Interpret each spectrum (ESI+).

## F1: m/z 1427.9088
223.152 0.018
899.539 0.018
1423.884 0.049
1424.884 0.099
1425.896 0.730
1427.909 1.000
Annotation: Tentative composition C76H124N8NaO16+. Another ion of the same compound would help confirm this. Observed at 5.9 min.

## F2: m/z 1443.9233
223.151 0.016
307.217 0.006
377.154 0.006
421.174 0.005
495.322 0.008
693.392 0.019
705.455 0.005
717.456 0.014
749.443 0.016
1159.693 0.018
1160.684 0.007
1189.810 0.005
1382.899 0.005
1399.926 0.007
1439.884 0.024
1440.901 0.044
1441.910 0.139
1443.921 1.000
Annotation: Tentative composition C78H132NaO22+. Another ion of the same compound would help confirm this. Observed at 6.4 min.

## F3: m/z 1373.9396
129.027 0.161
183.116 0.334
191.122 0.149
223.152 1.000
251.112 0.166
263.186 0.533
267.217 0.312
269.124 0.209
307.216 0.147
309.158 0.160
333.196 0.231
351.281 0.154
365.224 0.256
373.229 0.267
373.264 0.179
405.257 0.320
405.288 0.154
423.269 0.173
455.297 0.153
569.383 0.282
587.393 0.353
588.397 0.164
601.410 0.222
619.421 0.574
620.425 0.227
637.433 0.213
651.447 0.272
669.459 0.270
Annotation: Likely Symplocolide A, COC1CC(O)CC(=O)OC(C(C)C(O)C(C)CCC2CC(OC)CC(C)O2)C(C)C(O)CC(O)C(C)C(OC)CC2CC=CC(CC(OC)CC(O)CC(=O)OC(C(C)C(O)C(C)CCC3CC(OC)CC(C)O3)C(C)C(O)CC(O)C(C)C(OC)CC3CC=CC(C1)O3)O2 (C74H132O22, [M+H]+). Much of the strong signal is not assigned to this ion. Observed at 6.5 min.

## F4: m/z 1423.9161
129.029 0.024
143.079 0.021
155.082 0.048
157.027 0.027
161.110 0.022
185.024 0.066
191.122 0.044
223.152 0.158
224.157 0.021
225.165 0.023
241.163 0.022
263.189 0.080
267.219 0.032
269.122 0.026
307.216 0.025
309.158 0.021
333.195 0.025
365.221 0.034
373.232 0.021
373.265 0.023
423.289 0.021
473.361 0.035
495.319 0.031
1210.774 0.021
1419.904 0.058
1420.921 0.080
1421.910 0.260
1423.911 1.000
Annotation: Tentative composition C75H119N14O13+. This scan alone may not settle the call. Estimated probability 0.78. Observed at 6.6 min.
Peaks: m/z 1423.911 precursor | m/z 307.216 C21H27N2+ | m/z 155.082 C7H11N2O2+ | m/z 129.029 C4H5N2O3+

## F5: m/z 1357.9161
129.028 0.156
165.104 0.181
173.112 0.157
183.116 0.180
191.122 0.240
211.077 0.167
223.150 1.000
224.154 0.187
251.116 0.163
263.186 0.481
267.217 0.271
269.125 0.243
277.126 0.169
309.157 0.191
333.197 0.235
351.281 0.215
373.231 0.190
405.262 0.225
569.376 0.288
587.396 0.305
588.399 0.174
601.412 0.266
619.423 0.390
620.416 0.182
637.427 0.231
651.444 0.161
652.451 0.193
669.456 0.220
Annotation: Tentative composition C77H129O19+. Another ion of the same compound would help confirm this. Much of the strong signal is not assigned to this ion. Observed at 6.6 min.

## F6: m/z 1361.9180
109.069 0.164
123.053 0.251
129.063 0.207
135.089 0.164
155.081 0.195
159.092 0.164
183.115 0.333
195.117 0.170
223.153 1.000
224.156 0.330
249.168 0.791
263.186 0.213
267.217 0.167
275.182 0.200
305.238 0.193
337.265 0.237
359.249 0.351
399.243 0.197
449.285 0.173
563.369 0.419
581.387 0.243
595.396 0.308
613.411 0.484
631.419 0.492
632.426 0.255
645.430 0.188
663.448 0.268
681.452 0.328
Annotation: Tentatively COC1CC(C)OC(CCC(C)C(O)C(C)C2CC(O)CC(O)C(C)C(OC)CC3CC=CC(CC(O)CC=C(C)C=CC(=O)OC(C(C)C(O)C(C)CCC4CC(OC)CC(C)O4)CC(O)CC(O)C(C)C(OC)CC4CC=CC(CC(O)CC=C(C)C=CC(=O)O2)O4)O3)C1 or a related isomer (C76H128O20, [M+H]+). Much of the strong signal is not assigned to this ion. Observed at 6.8 min.

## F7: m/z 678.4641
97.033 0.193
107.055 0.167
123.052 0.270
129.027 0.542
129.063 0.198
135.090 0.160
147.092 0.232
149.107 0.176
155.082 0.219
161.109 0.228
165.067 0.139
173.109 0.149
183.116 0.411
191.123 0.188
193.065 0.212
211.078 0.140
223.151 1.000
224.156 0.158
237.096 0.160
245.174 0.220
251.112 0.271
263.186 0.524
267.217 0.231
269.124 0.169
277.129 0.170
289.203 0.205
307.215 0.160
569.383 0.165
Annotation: Not annotated. Observed at 7.1 min.

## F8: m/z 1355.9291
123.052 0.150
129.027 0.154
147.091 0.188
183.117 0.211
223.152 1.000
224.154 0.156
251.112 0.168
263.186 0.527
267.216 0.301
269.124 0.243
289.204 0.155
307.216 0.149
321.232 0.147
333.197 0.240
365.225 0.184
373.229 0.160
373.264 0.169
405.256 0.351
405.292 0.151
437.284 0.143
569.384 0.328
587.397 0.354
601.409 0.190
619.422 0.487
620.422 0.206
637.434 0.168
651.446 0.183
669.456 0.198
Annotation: Composition C74H131O21+; not identified further. Much of the strong signal is not assigned to this ion. Observed at 7.1 min.

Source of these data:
Organism or sample type: Rivulariaceae (cyanobacteria)
MS platform: maXis
Method: C18 reversed phase LC-MS/MS, maXis Q-TOF, ESI
Dataset: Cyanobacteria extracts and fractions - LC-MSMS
Keywords: Rivulariaceae, Cyanobacteria
Accession: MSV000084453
